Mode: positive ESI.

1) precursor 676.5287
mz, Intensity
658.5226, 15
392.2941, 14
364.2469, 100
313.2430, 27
The ion is C37H75NO7P+. A better scan would help confirm this. It comes off at 21.9 min.

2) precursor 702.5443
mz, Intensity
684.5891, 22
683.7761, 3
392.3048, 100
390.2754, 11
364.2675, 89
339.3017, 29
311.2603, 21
Tentative composition C39H77NO7P+. A better scan would help confirm this. It comes off at 22.3 min.

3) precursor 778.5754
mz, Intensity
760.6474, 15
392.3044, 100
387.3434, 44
The ion is C45H81NO7P+. A better scan would help confirm this. It comes off at 22.3 min.

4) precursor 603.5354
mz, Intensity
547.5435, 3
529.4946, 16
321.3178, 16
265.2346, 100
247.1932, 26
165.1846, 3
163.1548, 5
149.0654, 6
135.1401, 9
The ion is C39H71O4+. A better scan would help confirm this. Much of the strong signal is not assigned to this ion. It comes off at 21.4 min.

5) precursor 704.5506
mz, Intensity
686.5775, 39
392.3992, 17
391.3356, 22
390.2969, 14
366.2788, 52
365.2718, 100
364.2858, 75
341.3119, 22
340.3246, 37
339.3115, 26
Tentative composition C39H77NO7P+. The selected precursor is its M+2 isotope peak. It comes off at 22.0 min.

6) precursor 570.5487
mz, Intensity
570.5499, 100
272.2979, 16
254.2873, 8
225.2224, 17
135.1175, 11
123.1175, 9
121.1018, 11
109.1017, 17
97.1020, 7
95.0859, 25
Tentative composition C35H72NO4+. A better scan would help confirm this. It comes off at 22.9 min.
Peak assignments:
- m/z 570.5499 precursor
- m/z 225.2224 C15H29O+
- m/z 135.1175 C10H15+
- m/z 123.1175 C9H15+
- m/z 121.1018 C9H13+
- m/z 109.1017 C8H13+
- m/z 97.1020 C7H13+
- m/z 95.0859 C7H11+

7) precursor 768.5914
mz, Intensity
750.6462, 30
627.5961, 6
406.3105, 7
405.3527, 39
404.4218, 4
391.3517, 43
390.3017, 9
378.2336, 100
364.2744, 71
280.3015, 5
Tentative composition C44H83NO7P+. Likely class: Glycerophospholipids. A better scan would help confirm this. It comes off at 23.1 min.
Peak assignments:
- m/z 390.3017 C24H40NO3+
- m/z 378.2336 C22H35O3P+•
- m/z 280.3015 C19H38N+

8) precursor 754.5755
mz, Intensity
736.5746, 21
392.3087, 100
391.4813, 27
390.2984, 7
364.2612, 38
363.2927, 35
Tentative composition C43H81NO7P+. A better scan would help confirm this. It comes off at 22.7 min.
Peak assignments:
- m/z 364.2612 C18H39NO4P+

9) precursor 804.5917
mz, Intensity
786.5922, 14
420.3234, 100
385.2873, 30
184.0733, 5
Tentative composition C47H83NO7P+. It comes off at 23.0 min.

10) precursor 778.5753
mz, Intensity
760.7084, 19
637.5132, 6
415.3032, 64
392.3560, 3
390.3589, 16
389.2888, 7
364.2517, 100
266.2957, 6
Tentative composition C45H81NO7P+. A better scan would help confirm this. It comes off at 21.9 min.

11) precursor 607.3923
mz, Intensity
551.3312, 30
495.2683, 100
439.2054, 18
Likely formula C38H55O4P ([M+H]+, ion C38H56O4P+). Likely class: Organic phosphoric acids and derivatives. It comes off at 21.5 min.
Chance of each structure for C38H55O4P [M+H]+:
- 0.16 CC(C)(C)c1ccc(OP(=O)(Oc2ccc(C(C)(C)C)cc2C(C)(C)C)Oc2ccc(C(C)(C)C)cc2C(C)(C)C)cc1 (in silico)
- 0.04 (2-tert-butylphenyl) bis(2,4-ditert-butylphenyl) phosphate, CC(C)(C)c1ccc(OP(=O)(Oc2ccccc2C(C)(C)C)Oc2ccc(C(C)(C)C)cc2C(C)(C)C)c(C(C)(C)C)c1
- 0.80 other
Peak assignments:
- m/z 551.3312 C34H48O4P+ (C4H8 lost)
- m/z 495.2683 C30H40O4P+
- m/z 439.2054 C26H32O4P+

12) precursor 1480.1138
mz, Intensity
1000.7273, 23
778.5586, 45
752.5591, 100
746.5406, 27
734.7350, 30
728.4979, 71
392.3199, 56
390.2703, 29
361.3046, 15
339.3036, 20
Tentative composition C84H157N2O14P2+. This ion alone may not settle the call. Much of the strong signal is not assigned to this ion. It comes off at 22.2 min.

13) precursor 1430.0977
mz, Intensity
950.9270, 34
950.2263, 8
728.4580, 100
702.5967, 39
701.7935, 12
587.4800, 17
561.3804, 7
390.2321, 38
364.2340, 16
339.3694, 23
The ion is C78H156N2NaO14P2+. This ion alone may not settle the call. Much of the strong signal is not assigned to this ion. It comes off at 22.1 min.

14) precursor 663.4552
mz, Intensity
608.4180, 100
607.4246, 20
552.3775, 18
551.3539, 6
[M+H]+ of C42H63O4P, probably Tris(2,4-di-tert-butylphenyl)phosphate, CC(C)(C)c1ccc(OP(=O)(Oc2ccc(C(C)(C)C)cc2C(C)(C)C)Oc2ccc(C(C)(C)C)cc2C(C)(C)C)c(C(C)(C)C)c1. A better scan would help confirm this. It comes off at 23.0 min.
Chance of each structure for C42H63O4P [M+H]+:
- 0.75 Tris(2,4-di-tert-butylphenyl)phosphate, CC(C)(C)c1ccc(OP(=O)(Oc2ccc(C(C)(C)C)cc2C(C)(C)C)Oc2ccc(C(C)(C)C)cc2C(C)(C)C)c(C(C)(C)C)c1
- 0.25 other

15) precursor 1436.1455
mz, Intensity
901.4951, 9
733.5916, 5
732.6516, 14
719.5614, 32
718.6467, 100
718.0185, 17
Tentative composition C80H161N2O14P2+. This ion alone may not settle the call. Much of the strong signal is not assigned to this ion. It comes off at 21.6 min.

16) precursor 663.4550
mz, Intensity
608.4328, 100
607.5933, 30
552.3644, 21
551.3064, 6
The ion is C42H64O4P+. A better scan would help confirm this. It comes off at 21.9 min.

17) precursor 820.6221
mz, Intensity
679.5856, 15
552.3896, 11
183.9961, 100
Probably PC O-40:6, C48H86NO7P, as [M+H]+. A better scan would help confirm this. It comes off at 21.8 min.

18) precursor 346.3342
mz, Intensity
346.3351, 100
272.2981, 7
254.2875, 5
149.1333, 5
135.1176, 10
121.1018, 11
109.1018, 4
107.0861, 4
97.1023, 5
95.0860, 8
By mass alone: 135.1176 C10H15+, 121.1018 C9H13+, 109.1018 C8H13+, 107.0861 C8H11+, 95.0860 C7H11+. It comes off at 22.9 min.

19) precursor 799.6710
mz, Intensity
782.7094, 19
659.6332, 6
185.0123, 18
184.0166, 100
Likely formula C46H91N2O6P ([M+H]+, ion C46H92N2O6P+). A better scan would help confirm this. It comes off at 22.9 min.
Peak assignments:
- m/z 185.0123 C6H6N2O3P+
- m/z 184.0166 C7H7NO3P+

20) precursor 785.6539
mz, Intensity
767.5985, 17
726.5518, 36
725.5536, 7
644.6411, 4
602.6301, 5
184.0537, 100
Likely formula C45H89N2O6P ([M+H]+, ion C45H90N2O6P+). A better scan would help confirm this. It comes off at 22.3 min.

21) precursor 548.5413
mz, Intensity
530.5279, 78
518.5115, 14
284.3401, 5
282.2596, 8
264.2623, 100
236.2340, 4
The ion is C36H70NO2+. A better scan would help confirm this. Much of the strong signal is not assigned to this ion. It comes off at 22.8 min.

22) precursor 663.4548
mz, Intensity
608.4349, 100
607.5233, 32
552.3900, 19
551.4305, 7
The ion is C42H64O4P+. A better scan would help confirm this. It comes off at 21.4 min.

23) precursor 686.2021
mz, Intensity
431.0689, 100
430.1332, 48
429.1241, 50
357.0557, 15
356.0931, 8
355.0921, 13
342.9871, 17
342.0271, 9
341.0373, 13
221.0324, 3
Likely siloxane background ion. A better scan would help confirm this. It comes off at 21.9 min.

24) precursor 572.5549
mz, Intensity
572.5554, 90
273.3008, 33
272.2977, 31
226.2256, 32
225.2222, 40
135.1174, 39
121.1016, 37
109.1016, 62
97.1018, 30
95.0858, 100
By mass alone: 135.1174 C10H15+, 121.1016 C9H13+, 109.1016 C8H13+, 97.1018 C7H13+, 95.0858 C7H11+. It comes off at 22.9 min.

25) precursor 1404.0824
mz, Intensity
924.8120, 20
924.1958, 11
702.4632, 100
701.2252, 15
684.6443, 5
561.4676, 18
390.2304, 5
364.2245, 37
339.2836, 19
Tentative composition C78H153N2O14P2+. This ion alone may not settle the call. Much of the strong signal is not assigned to this ion. It comes off at 22.0 min.

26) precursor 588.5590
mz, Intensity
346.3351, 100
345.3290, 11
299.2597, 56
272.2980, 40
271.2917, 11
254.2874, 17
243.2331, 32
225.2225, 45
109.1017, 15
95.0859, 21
By mass alone: 109.1017 C8H13+, 95.0859 C7H11+. It comes off at 22.9 min.

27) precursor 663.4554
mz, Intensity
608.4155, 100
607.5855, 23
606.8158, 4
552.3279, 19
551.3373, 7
[M+H]+ of C42H63O4P, probably Tris(2,4-di-tert-butylphenyl)phosphate, CC(C)(C)c1ccc(OP(=O)(Oc2ccc(C(C)(C)C)cc2C(C)(C)C)Oc2ccc(C(C)(C)C)cc2C(C)(C)C)c(C(C)(C)C)c1. Likely class: Organic phosphoric acids and derivatives. A better scan would help confirm this. It comes off at 22.7 min.
Chance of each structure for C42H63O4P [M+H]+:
- 0.78 Tris(2,4-di-tert-butylphenyl)phosphate, CC(C)(C)c1ccc(OP(=O)(Oc2ccc(C(C)(C)C)cc2C(C)(C)C)Oc2ccc(C(C)(C)C)cc2C(C)(C)C)c(C(C)(C)C)c1
- 0.22 other

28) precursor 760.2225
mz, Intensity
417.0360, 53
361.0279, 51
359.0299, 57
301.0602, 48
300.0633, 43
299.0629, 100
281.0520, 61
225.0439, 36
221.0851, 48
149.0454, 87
By mass alone: 149.0454 C5H9O5+. It comes off at 23.0 min.

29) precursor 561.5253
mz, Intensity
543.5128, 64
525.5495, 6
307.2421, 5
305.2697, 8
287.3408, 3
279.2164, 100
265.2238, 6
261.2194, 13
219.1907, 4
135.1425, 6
Tentative composition C37H69O3+. A better scan would help confirm this. Much of the strong signal is not assigned to this ion. It comes off at 22.1 min.

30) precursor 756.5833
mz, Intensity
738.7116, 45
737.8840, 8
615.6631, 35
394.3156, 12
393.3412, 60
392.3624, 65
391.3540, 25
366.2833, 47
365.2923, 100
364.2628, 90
Tentative composition C43H81NO7P+. The selected precursor is its M+2 isotope peak. It comes off at 22.7 min.

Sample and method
Organism: Homo sapiens
Mass spectrometer: LTQ Orbitrap Velos
Study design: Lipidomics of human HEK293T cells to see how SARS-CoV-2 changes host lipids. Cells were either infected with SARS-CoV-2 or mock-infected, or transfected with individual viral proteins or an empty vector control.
Sample: strain: HEK293T-ACE2; time: 24 h; treatment: SARS-CoV-2 infection (USA-WA1/2020); material: cells
Study: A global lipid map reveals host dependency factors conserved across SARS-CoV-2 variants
